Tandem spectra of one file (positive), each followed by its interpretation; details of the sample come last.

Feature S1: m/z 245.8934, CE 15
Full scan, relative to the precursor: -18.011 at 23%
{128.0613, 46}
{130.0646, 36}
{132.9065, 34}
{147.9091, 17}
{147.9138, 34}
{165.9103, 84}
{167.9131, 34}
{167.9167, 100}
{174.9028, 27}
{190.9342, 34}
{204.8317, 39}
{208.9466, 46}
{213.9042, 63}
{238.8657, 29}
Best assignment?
Likely inorganic or metal-containing ion. A better scan would help confirm this. (p = 0.78). tR 30 s.

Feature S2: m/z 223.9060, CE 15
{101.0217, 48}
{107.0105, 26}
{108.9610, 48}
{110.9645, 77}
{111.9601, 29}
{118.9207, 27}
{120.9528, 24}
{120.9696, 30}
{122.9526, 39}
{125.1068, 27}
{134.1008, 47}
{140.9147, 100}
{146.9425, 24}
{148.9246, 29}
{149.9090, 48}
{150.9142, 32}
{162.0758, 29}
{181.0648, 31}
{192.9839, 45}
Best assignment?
Likely inorganic or metal-containing ion. A better scan would help confirm this. (p = 0.78). tR 32 s.

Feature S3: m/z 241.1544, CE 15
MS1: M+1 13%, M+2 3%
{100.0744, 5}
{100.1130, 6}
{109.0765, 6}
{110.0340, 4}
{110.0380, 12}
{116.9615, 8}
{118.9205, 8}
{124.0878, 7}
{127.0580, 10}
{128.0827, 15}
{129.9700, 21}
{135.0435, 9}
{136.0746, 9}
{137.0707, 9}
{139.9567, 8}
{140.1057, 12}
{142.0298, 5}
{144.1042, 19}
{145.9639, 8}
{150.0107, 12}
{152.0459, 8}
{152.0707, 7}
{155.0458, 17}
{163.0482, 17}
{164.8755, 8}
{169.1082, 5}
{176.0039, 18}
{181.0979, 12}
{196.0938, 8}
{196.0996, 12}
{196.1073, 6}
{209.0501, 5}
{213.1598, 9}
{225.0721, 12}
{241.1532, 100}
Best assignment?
Ion formula probably C12H21N2O3+. A better scan would help confirm this. tR 52 s.

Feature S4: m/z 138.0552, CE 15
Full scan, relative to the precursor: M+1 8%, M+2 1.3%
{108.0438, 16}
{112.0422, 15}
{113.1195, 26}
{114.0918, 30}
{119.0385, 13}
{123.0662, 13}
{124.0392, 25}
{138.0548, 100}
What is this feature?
Ion formula probably C7H8NO2+. tR 59 s.

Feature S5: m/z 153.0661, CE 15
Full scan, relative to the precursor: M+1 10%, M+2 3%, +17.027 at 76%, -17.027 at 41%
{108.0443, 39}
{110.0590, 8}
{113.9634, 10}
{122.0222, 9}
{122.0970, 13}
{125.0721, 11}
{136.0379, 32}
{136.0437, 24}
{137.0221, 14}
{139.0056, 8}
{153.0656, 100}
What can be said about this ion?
Tentatively N1-Methyl-4-pyridone-3-carboxamide, Cn1ccc(=O)c(C(N)=O)c1 (C7H8N2O2, [M+H]+). tR 75 s.

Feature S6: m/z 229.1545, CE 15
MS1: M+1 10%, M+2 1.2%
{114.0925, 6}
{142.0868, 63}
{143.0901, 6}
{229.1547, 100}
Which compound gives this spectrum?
Tentatively Tmap, CC(C(=O)N1CCCC1C(=O)[O-])[N+](C)(C)C (C11H21N2O3, [M]+). A better scan would help confirm this. (p = 0.63). tR 78 s.
Fragment ions: 114.0925 C6H12NO+; 142.0868 C7H12NO2+; 229.1547 C11H21N2O3+ precursor
Possible structures for C11H20N2O3 [M]+ (probability): 0.63 Tmap, CC(C(=O)N1CCCC1C(=O)[O-])[N+](C)(C)C; 0.37 not listed

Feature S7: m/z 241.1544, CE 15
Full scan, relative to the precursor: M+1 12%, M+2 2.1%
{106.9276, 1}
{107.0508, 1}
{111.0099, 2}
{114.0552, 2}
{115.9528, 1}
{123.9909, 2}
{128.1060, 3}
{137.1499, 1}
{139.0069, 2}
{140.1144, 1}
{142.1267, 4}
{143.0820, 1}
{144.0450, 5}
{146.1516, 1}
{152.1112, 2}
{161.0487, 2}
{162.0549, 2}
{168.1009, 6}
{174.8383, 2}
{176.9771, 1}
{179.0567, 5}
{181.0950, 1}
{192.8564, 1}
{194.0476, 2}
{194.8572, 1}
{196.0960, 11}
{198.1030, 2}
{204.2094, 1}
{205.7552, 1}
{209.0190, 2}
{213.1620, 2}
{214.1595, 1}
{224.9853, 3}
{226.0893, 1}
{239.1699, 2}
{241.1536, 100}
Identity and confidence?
Ion formula probably C12H21N2O3+. A better scan would help confirm this. tR 82 s.

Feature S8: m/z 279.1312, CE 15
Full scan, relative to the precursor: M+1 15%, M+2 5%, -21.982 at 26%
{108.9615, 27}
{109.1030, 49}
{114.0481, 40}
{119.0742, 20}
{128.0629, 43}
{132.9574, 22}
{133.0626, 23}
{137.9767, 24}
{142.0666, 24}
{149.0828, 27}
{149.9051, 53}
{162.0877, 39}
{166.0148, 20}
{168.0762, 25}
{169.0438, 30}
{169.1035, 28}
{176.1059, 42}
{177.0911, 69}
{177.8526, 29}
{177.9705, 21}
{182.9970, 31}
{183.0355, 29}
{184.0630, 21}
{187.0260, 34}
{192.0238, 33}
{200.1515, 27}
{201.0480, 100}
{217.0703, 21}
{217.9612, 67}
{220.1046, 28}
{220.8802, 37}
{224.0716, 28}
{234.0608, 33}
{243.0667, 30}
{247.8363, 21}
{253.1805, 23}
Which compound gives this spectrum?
The ion is C12H20N2NaO4+. A better scan would help confirm this. Some main peaks are unassigned, so the spectrum may be mixed. tR 194 s.

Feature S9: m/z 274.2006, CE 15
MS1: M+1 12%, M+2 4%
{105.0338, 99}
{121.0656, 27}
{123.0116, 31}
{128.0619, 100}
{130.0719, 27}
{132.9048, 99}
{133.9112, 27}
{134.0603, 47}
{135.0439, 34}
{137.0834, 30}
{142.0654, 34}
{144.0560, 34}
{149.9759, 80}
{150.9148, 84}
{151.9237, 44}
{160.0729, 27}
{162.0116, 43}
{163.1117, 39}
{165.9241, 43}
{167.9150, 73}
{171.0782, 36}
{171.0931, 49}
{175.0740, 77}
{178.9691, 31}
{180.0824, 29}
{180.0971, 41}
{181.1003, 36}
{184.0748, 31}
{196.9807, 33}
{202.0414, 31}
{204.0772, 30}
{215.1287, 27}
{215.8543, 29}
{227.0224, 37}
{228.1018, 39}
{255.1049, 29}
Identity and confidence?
Neutral losses: C3H9N to 215.1287. tR 238 s.

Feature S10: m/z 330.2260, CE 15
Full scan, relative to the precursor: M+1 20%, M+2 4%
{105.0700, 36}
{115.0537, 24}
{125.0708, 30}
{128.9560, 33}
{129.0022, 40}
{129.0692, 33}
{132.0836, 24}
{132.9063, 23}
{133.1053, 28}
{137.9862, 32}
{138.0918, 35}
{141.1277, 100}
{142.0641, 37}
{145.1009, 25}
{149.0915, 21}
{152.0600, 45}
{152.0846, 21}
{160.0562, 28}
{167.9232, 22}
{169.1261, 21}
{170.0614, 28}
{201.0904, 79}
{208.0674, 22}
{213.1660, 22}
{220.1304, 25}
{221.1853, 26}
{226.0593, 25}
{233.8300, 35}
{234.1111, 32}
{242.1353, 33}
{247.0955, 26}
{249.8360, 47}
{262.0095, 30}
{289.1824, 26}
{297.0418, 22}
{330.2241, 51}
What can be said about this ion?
Fragments with one fitting formula: 105.0700 C8H9+. tR 278 s.

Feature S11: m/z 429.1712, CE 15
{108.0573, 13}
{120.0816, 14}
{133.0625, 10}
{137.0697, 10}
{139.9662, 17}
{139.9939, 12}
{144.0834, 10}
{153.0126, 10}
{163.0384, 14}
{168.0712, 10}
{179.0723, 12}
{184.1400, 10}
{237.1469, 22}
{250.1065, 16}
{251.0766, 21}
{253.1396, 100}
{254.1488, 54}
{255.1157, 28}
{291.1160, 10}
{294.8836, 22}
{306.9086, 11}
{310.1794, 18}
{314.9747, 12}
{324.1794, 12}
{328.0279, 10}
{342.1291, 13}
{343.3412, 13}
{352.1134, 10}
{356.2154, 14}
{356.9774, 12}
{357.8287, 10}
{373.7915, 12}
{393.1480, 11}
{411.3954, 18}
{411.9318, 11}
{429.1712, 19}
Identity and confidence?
Neutral losses: C6H8O6 to 253.1396. Fragments with one fitting formula: 120.0816 C8H10N+. The spectrum may be mixed. tR 280 s.

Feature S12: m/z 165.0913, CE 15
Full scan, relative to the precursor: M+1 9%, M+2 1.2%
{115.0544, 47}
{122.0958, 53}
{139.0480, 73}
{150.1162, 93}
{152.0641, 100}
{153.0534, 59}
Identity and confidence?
The ion is C10H13O2+. A better scan would help confirm this. tR 362 s.

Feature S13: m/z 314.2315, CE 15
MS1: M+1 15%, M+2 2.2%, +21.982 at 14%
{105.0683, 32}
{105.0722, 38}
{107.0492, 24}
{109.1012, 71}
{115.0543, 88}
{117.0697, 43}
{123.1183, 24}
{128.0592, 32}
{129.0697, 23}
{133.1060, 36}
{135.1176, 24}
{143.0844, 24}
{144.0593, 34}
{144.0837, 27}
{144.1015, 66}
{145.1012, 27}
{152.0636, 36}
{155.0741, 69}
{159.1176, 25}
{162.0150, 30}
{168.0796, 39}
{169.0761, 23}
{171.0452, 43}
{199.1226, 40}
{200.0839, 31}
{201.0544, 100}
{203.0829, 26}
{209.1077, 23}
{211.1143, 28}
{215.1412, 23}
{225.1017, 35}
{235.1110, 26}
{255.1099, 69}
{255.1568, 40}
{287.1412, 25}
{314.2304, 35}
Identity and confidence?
Ion formula probably C17H32NO4+. A better scan would help confirm this. tR 398 s.

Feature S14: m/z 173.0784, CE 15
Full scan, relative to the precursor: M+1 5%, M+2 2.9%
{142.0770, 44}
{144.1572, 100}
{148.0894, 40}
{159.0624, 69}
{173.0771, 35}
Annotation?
Ion formula probably C6H14NaO4+. Some main peaks are unassigned, so the spectrum may be mixed. tR 536 s.

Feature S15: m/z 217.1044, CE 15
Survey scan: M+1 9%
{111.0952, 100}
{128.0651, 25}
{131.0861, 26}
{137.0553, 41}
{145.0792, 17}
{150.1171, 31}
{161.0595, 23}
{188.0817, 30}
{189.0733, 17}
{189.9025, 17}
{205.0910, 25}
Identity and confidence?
Neutral losses: C2H4 to 189.0733. Fragments with one fitting formula: 131.0861 C10H11+. tR 555 s.

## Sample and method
Mass spectrometer: Waters SYNAPT G2-S
